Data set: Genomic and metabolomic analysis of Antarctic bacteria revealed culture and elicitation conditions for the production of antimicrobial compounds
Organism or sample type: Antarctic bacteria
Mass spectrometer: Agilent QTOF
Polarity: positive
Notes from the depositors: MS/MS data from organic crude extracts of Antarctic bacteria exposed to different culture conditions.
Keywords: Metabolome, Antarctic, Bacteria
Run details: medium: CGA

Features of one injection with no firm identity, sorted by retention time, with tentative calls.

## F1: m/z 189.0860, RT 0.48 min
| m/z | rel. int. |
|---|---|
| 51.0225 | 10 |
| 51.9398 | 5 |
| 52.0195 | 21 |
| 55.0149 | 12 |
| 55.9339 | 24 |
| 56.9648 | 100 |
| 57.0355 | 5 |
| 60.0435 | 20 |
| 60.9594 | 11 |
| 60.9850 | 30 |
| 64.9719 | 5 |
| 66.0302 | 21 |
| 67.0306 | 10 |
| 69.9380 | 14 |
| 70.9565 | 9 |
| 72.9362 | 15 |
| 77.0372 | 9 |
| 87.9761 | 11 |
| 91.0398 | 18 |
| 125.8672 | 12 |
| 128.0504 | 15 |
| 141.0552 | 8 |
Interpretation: Neutral losses: C5H7NO3 to 60.0435. By mass alone: 60.0435 C2H6NO+.

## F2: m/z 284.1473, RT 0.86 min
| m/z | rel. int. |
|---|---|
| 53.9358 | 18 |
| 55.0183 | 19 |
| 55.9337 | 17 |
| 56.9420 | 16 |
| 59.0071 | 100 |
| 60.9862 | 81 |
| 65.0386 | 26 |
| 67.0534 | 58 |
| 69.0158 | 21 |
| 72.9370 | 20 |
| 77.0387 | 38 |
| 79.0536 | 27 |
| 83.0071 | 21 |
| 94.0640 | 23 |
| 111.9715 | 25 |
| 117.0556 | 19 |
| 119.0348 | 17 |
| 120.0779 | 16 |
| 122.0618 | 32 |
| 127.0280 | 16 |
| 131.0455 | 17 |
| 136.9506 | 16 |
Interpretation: By mass alone: 77.0387 C6H5+, 65.0386 C5H5+, 55.0183 C3H3O+.

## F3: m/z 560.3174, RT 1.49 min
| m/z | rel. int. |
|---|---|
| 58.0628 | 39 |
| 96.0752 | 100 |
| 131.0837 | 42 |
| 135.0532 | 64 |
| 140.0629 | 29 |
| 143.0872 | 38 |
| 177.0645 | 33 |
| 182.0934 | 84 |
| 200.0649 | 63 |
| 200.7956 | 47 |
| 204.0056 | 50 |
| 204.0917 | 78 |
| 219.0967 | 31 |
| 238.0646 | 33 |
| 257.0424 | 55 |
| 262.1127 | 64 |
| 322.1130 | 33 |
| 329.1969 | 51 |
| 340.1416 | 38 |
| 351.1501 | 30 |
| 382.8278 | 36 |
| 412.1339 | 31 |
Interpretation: No annotation.

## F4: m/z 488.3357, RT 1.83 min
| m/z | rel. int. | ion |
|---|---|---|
| 55.0537 | 63 | C4H7+ |
| 57.0325 | 68 | C3H5O+ |
| 67.0534 | 85 | C5H7+ |
| 69.0688 | 32 | C5H9+ |
| 77.0384 | 26 | C6H5+ |
| 79.0549 | 39 | C6H7+ |
| 81.0679 | 41 |  |
| 91.0540 | 100 | C7H7+ |
| 93.0684 | 65 | C7H9+ |
| 94.0716 | 27 |  |
| 95.0833 | 74 |  |
| 105.0698 | 88 | C8H9+ |
| 106.0726 | 31 |  |
| 109.0996 | 25 | C8H13+ |
| 117.0687 | 49 | C9H9+ |
| 119.0837 | 61 | C9H11+ |
| 131.0856 | 43 | C10H11+ |
| 133.0997 | 34 | C10H13+ |
| 145.1008 | 35 | C11H13+ |
| 147.1166 | 46 | C11H15+ |
| 157.1011 | 25 | C12H13+ |
| 159.1139 | 44 |  |
Interpretation: Best ion formula, uncertain: C29H46NO5+.
